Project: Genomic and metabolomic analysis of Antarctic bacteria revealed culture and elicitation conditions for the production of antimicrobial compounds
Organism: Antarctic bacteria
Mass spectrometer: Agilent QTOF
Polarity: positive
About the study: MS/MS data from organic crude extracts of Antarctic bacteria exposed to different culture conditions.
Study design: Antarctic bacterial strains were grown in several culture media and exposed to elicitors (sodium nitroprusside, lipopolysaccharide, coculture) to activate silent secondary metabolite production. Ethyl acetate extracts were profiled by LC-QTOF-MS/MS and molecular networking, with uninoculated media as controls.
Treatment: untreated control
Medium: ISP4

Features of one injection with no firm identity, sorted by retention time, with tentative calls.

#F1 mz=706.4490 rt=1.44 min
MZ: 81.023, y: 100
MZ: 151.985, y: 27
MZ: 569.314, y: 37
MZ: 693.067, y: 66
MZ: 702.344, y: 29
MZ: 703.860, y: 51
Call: Tentative composition C39H64NO10+. This scan alone may not settle the call.

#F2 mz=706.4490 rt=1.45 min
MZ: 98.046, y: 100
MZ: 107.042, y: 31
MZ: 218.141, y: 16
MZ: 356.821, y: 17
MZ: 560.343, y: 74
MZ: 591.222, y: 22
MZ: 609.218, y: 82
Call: Tentative composition C39H64NO10+. This scan alone may not settle the call.

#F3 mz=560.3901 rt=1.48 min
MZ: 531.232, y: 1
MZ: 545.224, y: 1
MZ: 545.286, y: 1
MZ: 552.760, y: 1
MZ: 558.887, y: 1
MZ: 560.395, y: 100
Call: Ion formula C33H54NO6+; adduct and structure open. This scan alone may not settle the call.

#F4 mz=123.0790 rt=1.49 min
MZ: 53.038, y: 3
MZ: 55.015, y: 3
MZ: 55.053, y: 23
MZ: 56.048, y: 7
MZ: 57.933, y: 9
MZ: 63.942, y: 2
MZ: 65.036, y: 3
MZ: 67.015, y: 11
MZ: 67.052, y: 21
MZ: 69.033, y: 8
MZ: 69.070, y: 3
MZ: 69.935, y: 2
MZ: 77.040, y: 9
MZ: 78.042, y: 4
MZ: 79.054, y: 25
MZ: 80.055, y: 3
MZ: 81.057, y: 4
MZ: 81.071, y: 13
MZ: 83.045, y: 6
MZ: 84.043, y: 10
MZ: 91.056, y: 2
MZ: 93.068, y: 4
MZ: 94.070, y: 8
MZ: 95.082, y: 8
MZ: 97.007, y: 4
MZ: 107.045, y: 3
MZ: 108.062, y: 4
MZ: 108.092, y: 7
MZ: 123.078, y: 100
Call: Mass differences fit CH2O to 93.068. By mass alone: 81.071 C6H9+, 69.070 C5H9+, 56.048 C3H6N+, 55.053 C4H7+.

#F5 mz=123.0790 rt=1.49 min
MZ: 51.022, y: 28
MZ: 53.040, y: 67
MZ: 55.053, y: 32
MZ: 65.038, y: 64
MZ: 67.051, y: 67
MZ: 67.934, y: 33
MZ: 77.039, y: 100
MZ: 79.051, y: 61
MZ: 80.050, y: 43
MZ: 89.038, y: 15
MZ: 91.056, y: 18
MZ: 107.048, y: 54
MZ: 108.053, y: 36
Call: Ion C8H11O+, likely [M+H]+ of C8H10O; structure open. Some main peaks are unassigned, so the spectrum may be mixed.

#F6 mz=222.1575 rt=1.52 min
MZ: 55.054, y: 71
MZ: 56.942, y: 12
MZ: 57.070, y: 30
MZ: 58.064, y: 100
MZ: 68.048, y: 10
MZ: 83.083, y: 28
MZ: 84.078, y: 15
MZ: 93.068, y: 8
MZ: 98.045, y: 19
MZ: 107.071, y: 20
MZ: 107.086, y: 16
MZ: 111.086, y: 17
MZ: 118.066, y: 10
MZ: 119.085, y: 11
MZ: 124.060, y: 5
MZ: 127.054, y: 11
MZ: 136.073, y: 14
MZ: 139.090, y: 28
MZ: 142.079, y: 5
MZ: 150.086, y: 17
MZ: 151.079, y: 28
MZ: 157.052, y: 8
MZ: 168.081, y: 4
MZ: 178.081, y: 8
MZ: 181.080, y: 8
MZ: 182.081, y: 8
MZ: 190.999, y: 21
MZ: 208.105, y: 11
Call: By mass alone: 58.064 C3H8N+, 57.070 C4H9+, 55.054 C4H7+.

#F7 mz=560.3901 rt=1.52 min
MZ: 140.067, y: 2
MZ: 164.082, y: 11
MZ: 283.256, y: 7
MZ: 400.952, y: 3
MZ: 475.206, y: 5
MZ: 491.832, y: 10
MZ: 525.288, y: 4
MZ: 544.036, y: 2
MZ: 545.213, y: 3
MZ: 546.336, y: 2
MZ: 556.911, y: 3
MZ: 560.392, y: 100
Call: Tentative composition C33H54NO6+. This scan alone may not settle the call.

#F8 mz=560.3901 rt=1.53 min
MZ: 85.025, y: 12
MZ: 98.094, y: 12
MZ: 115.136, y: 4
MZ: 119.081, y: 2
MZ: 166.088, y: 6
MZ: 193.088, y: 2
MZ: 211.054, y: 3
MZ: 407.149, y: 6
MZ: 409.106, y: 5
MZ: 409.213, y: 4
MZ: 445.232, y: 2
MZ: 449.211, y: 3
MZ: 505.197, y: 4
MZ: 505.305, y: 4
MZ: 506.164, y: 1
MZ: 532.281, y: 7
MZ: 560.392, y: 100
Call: Tentative composition C33H54NO6+. This scan alone may not settle the call.

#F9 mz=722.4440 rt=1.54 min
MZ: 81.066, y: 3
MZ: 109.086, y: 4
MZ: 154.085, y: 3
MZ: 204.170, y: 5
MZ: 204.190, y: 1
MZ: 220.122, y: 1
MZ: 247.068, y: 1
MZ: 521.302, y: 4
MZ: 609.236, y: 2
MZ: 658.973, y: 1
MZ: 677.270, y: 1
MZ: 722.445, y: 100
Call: Tentative composition C39H64NO11+. This scan alone may not settle the call.

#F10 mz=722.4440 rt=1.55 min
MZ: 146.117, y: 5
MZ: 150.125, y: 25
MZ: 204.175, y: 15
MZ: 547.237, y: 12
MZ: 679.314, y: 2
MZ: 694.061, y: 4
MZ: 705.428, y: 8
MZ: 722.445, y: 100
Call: Tentative composition C39H64NO11+. This scan alone may not settle the call.

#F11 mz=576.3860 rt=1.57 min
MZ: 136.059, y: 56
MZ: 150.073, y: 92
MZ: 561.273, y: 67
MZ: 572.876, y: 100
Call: Tentative composition C29H50N7O5+.

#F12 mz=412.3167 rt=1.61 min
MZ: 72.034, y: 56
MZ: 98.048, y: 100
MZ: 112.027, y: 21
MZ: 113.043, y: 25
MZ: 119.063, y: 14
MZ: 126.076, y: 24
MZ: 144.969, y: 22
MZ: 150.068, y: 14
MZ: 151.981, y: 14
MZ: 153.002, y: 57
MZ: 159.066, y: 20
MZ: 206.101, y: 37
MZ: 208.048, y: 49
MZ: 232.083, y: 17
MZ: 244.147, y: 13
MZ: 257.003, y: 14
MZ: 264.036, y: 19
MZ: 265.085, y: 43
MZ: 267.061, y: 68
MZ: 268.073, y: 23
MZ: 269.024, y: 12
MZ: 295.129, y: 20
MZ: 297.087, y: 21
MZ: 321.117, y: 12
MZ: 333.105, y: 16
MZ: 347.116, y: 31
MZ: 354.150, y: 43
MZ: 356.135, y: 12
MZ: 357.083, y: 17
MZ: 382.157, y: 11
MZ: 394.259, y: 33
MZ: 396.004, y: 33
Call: Tentative composition C27H42NO2+. This scan alone may not settle the call.

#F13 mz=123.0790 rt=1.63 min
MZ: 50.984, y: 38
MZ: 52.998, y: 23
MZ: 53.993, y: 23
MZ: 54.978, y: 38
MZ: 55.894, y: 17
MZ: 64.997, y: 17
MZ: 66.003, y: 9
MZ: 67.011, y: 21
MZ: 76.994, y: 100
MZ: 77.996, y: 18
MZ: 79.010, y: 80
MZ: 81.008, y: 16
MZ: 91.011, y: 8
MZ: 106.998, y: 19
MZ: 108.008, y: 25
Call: Tentative composition C8H11O+. This scan alone may not settle the call. Some main peaks are unassigned, so the spectrum may be mixed.

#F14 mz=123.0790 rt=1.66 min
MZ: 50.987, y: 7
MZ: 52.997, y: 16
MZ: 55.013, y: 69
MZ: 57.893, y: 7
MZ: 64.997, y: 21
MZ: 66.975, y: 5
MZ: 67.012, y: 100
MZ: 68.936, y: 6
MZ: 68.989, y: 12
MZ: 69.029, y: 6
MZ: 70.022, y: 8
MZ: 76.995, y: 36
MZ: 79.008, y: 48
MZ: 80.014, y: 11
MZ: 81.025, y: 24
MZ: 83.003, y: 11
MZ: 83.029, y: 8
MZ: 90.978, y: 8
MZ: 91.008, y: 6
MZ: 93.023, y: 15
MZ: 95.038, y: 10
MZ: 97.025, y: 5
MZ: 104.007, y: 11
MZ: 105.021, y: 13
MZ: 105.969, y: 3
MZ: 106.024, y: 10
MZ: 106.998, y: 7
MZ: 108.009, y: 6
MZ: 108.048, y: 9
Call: Tentative composition C8H11O+. This scan alone may not settle the call. Some main peaks are unassigned, so the spectrum may be mixed.

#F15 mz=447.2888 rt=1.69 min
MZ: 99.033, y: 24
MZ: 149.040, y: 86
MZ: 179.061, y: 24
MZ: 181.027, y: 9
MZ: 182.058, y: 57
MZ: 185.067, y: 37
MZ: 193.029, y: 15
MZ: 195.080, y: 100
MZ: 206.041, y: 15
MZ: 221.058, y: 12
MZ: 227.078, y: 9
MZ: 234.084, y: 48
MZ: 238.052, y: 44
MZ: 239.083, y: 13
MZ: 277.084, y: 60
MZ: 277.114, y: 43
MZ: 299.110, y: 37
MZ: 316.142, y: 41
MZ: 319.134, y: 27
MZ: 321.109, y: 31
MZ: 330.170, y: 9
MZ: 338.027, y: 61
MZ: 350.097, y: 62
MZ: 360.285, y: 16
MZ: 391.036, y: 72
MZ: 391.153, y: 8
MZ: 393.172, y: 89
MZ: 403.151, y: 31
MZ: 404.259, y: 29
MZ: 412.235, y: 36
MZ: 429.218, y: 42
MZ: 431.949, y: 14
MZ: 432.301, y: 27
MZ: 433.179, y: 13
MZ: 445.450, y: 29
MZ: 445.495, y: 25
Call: Ion formula C21H44NaO8+; adduct and structure open. Another ion of the same compound would help confirm this.

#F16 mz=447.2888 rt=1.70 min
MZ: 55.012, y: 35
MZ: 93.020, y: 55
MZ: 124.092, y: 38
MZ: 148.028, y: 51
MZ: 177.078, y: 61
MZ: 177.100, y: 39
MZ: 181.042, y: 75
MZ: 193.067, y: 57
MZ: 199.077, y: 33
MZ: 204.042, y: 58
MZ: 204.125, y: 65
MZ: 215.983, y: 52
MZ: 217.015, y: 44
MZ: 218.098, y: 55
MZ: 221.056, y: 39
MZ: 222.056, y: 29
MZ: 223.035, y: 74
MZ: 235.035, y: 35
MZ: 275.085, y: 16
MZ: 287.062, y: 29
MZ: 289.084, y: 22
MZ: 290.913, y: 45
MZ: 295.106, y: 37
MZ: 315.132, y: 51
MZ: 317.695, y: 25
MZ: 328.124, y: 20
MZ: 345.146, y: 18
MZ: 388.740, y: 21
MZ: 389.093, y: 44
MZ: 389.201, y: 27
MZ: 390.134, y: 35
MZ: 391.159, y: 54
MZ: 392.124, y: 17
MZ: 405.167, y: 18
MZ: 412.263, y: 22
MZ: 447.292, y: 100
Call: Tentative composition C21H44NaO8+. Another ion of the same compound would help confirm this.
